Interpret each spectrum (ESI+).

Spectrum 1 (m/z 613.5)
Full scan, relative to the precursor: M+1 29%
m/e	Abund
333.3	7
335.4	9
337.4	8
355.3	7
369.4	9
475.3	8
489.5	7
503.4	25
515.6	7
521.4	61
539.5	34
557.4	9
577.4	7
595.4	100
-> Tentative composition C39H65O5+. This spectrum alone may not be enough to confirm it. tR 45.4 min. Collision energy 35.

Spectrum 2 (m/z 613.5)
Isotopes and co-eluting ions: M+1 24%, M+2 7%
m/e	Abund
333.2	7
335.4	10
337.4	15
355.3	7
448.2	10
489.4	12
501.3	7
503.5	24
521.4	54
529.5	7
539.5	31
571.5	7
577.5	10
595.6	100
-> Tentative composition C39H65O5+. This spectrum alone may not be enough to confirm it. tR 45.0 min. Collision energy 35.

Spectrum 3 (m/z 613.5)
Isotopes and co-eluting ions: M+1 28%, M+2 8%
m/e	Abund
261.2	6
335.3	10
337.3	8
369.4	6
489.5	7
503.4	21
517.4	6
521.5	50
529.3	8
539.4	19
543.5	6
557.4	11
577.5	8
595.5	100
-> Tentative composition C39H65O5+. tR 45.2 min. Collision energy 35.

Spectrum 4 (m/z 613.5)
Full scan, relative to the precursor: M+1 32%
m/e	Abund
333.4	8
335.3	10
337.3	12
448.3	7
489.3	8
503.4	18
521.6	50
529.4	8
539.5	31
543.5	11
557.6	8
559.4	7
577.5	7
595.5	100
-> Tentative composition C39H65O5+. This spectrum alone may not be enough to confirm it. tR 45.3 min. Collision energy 35.

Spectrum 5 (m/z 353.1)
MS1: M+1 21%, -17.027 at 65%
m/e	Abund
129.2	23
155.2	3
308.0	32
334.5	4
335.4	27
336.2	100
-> Tentative composition C16H21N2O7+. This spectrum alone may not be enough to confirm it. tR 23.5 min. Collision energy 35.

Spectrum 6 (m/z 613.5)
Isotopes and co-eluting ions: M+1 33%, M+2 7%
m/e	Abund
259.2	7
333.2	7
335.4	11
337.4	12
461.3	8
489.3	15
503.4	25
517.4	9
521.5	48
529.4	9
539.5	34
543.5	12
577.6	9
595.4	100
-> Tentative composition C39H65O5+. This spectrum alone may not be enough to confirm it. tR 45.3 min. Collision energy 35.

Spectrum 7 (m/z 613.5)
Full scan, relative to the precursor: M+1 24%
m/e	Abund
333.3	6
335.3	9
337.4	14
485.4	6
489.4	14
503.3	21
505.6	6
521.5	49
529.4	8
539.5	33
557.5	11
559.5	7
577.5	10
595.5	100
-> Tentative composition C39H65O5+. This spectrum alone may not be enough to confirm it. tR 45.0 min. Collision energy 35.

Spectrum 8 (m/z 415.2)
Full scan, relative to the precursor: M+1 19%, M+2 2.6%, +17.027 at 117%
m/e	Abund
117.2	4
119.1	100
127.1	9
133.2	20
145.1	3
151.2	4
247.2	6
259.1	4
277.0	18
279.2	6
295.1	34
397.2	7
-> Tentative composition C24H31O6+. This spectrum alone may not be enough to confirm it. tR 40.6 min. Collision energy 35.

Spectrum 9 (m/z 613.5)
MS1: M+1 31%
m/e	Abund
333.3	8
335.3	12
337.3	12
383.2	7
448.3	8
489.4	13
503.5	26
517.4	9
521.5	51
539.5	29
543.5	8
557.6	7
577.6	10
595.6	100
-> Tentative composition C39H65O5+. This spectrum alone may not be enough to confirm it. tR 44.9 min. Collision energy 35.

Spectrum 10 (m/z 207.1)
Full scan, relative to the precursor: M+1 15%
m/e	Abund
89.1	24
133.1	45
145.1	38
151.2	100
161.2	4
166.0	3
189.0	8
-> Tentative composition C11H15N2O2+. This spectrum alone may not be enough to confirm it. tR 14.8 min. Collision energy 35.

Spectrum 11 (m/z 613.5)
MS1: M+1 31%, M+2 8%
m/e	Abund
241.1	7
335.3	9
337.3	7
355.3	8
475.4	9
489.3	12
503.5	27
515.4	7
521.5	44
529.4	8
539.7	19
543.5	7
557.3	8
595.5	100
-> Tentative composition C39H65O5+. This spectrum alone may not be enough to confirm it. tR 45.0 min. Collision energy 35.

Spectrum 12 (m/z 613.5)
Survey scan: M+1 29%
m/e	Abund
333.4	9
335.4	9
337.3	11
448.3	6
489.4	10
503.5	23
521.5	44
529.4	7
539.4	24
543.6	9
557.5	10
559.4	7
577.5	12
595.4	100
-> Tentative composition C39H65O5+. This spectrum alone may not be enough to confirm it. tR 45.2 min. Collision energy 35.

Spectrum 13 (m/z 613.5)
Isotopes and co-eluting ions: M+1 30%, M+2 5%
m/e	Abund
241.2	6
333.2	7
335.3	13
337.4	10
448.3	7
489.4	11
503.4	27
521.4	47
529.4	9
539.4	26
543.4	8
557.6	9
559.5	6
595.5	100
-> Tentative composition C39H65O5+. This spectrum alone may not be enough to confirm it. tR 44.9 min. Collision energy 35.

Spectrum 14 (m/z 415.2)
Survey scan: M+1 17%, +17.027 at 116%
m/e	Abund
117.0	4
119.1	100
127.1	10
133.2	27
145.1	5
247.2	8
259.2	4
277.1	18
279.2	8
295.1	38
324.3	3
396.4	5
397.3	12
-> Tentative composition C24H31O6+. This spectrum alone may not be enough to confirm it. tR 40.6 min. Collision energy 35.

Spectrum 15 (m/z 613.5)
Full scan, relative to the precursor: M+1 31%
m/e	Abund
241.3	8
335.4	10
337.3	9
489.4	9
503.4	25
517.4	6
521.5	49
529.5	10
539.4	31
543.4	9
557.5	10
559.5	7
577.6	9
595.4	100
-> Tentative composition C39H65O5+. This spectrum alone may not be enough to confirm it. tR 45.4 min. Collision energy 35.

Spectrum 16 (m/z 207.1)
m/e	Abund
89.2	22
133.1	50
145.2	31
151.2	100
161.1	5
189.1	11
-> Tentative composition C11H15N2O2+. This spectrum alone may not be enough to confirm it. tR 14.8 min. Collision energy 35.

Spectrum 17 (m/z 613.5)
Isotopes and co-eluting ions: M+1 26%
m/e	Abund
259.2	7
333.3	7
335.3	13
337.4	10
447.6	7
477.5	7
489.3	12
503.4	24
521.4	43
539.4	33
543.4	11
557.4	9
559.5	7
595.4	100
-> Tentative composition C39H65O5+. This spectrum alone may not be enough to confirm it. tR 44.9 min. Collision energy 35.

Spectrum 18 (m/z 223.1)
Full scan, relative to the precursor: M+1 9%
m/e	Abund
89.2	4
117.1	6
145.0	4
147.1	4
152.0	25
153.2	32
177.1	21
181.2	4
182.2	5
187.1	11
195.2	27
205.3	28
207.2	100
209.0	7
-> Tentative composition C11H15N2O3+. This spectrum alone may not be enough to confirm it. tR 12.3 min. Collision energy 35.

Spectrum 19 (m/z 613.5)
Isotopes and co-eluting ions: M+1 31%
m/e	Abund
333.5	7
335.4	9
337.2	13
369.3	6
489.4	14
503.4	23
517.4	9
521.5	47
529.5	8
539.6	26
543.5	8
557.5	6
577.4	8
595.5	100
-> Tentative composition C39H65O5+. This spectrum alone may not be enough to confirm it. tR 45.1 min. Collision energy 35.

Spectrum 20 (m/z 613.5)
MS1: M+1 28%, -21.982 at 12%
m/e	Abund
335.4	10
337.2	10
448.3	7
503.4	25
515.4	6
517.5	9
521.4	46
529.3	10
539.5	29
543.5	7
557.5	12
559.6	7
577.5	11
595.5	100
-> Tentative composition C39H65O5+. This spectrum alone may not be enough to confirm it. tR 44.8 min. Collision energy 35.

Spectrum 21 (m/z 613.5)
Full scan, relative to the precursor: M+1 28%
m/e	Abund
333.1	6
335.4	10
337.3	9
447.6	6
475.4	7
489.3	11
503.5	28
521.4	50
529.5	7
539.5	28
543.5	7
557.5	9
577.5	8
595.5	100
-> Tentative composition C39H65O5+. This spectrum alone may not be enough to confirm it. tR 45.1 min. Collision energy 35.

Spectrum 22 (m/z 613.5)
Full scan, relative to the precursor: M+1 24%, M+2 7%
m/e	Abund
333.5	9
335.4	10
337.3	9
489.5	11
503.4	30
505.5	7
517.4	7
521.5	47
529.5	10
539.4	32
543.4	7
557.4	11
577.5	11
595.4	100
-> Tentative composition C39H65O5+. This spectrum alone may not be enough to confirm it. tR 45.1 min. Collision energy 35.

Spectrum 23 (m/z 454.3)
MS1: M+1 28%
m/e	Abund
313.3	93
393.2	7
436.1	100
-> Tentative composition C21H45NO7P+. This spectrum alone may not be enough to confirm it. tR 41.3 min. Collision energy 35.

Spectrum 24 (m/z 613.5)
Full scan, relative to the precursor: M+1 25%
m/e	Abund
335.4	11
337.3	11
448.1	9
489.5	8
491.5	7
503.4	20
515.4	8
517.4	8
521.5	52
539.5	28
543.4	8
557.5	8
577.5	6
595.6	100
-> Tentative composition C39H65O5+. This spectrum alone may not be enough to confirm it. tR 45.0 min. Collision energy 35.

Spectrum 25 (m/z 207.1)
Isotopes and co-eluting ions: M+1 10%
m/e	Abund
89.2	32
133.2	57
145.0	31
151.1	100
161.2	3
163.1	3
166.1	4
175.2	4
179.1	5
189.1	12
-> Tentative composition C11H15N2O2+. This spectrum alone may not be enough to confirm it. tR 14.7 min. Collision energy 35.

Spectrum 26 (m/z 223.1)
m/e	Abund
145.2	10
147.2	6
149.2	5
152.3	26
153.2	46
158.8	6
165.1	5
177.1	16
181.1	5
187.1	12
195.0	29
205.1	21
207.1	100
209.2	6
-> Tentative composition C11H15N2O3+. This spectrum alone may not be enough to confirm it. tR 12.2 min. Collision energy 35.

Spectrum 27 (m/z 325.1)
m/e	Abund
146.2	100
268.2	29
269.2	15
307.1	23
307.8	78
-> Tentative composition C15H21N2O6+. This spectrum alone may not be enough to confirm it. tR 13.7 min. Collision energy 35.

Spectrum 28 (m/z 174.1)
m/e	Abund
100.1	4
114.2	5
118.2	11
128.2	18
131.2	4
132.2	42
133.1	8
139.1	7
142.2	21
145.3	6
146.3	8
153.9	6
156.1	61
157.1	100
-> Tentative composition C9H20NS+. This spectrum alone may not be enough to confirm it. tR 12.1 min. Collision energy 35.

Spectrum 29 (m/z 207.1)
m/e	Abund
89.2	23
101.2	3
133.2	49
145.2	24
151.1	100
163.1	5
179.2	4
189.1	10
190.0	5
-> Tentative composition C11H15N2O2+. This spectrum alone may not be enough to confirm it. tR 14.8 min. Collision energy 35.

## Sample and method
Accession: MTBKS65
